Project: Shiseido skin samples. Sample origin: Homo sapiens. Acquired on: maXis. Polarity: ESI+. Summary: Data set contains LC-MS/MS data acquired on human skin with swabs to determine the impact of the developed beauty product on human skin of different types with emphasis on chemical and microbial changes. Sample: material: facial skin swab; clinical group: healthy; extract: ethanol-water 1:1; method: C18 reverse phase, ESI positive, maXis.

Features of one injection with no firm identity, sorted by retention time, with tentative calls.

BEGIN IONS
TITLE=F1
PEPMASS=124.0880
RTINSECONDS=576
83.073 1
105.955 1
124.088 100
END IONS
Likely formula C6H9N3 ([M+H]+, ion C6H10N3+). A better scan would help confirm this. Estimated probability 0.83.
Structure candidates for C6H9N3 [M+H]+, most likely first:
benzene-1,2,4-triamine, Nc1ccc(N)c(N)c1, p=0.22
benzene-1,3,5-triamine, Nc1cc(N)cc(N)c1, p=0.14
1,2,3,4-tetrahydrocyclopenta[c]pyrazol-4-amine, NC1C=CC2=C1CNN2, p=0.04
other, p=0.60

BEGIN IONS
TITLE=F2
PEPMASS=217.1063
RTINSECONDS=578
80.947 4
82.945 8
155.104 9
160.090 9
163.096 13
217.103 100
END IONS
Reads as inorganic or metal-containing ion. A better scan would help confirm this. Estimated probability 0.75.

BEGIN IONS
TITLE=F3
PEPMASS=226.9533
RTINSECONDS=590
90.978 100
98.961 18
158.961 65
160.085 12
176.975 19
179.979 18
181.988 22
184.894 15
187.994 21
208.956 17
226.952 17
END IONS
Likely salt cluster ion: C3HO4F3Na3+. A better scan would help confirm this. Estimated probability 0.95.
